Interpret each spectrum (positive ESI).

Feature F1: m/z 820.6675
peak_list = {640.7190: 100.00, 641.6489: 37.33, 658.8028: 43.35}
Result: Tentative composition C47H91NNaO8+. This ion alone may not settle the call. RT 1452 s.

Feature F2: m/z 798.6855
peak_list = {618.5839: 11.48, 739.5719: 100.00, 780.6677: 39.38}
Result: Tentative composition C47H92NO8+. This scan alone may not settle the call. Much of the strong signal is not assigned to this ion. RT 1453 s.

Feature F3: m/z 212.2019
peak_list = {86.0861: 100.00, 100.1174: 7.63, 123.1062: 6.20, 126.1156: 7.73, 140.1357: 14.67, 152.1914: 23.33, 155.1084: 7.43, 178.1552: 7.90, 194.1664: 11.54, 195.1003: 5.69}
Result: Tentative composition C13H26NO+. This scan alone may not settle the call. Much of the strong signal is not assigned to this ion. RT 1457 s.

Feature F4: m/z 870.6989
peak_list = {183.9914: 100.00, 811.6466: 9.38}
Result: Composition C50H97NO8P+; not identified further. This scan alone may not settle the call. RT 1459 s.

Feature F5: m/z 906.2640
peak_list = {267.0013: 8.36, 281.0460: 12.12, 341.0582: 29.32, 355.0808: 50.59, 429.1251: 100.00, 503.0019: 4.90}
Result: Likely siloxane background ion. This scan alone may not settle the call. RT 1460 s.

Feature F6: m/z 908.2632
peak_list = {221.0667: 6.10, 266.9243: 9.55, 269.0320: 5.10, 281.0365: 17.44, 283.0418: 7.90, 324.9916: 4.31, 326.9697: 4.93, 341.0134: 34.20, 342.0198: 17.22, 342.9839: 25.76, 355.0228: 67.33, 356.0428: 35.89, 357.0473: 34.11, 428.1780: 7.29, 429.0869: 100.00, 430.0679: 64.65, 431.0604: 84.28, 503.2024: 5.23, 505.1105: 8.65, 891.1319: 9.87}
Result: Likely siloxane background ion. This scan alone may not settle the call. RT 1461 s.

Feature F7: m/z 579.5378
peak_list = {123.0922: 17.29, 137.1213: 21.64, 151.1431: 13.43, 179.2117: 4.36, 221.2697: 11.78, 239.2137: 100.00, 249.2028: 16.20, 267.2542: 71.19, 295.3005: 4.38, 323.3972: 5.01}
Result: Composition C37H71O4+; not identified further. This scan alone may not settle the call. Much of the strong signal is not assigned to this ion. RT 1462 s.

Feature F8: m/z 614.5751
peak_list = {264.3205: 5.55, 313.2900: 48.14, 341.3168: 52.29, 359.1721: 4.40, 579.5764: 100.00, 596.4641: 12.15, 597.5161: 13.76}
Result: Tentative composition C37H76NO5+. This scan alone may not settle the call. RT 1463 s.

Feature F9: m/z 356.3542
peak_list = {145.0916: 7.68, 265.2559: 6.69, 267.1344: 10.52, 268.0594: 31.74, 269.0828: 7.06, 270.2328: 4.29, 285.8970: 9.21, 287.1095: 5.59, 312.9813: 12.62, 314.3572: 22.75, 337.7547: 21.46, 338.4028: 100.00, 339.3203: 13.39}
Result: Tentative composition C22H46NO2+. Much of the strong signal is not assigned to this ion. RT 1465 s.

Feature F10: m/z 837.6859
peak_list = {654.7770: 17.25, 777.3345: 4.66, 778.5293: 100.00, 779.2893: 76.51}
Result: Composition C47H95N2NaO6P+; not identified further. This scan alone may not settle the call. Much of the strong signal is not assigned to this ion. RT 1466 s.

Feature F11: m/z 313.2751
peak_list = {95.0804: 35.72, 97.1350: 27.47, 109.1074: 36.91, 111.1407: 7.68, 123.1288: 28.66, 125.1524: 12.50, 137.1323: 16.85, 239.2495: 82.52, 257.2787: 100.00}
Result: Tentative composition C19H37O3+. This scan alone may not settle the call. Much of the strong signal is not assigned to this ion. RT 1467 s.

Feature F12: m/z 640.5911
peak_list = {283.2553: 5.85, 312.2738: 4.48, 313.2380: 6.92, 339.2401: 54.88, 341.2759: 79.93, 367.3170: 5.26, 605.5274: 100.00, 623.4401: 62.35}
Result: Tentative composition C39H78NO5+. Much of the strong signal is not assigned to this ion. RT 1469 s.

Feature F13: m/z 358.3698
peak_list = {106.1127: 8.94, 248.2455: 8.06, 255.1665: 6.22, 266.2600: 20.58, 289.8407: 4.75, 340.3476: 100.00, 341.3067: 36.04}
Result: Tentative composition C22H48NO2+. This scan alone may not settle the call. RT 1472 s.

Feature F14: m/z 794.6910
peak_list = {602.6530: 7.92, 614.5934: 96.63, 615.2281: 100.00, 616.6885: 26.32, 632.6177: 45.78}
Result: Composition C48H92NO7+; not identified further. This scan alone may not settle the call. RT 1477 s.

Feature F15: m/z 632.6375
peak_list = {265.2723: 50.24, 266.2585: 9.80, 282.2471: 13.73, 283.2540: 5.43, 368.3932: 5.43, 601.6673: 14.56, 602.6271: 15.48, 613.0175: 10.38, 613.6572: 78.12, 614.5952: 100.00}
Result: Composition C42H82NO2+; not identified further. This scan alone may not settle the call. Much of the strong signal is not assigned to this ion. RT 1479 s.

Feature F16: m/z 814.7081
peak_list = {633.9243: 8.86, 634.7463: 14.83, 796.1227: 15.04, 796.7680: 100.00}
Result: Tentative composition C48H94NO8+. The selected precursor is its M+2 isotope peak. RT 1480 s.

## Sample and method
Organism: Homo sapiens
Mass spectrometer: LTQ Orbitrap Velos
Treatment: viral protein NSP11 plasmid
Material: cells
Time: 48 h
Strain: HEK293T
Dataset: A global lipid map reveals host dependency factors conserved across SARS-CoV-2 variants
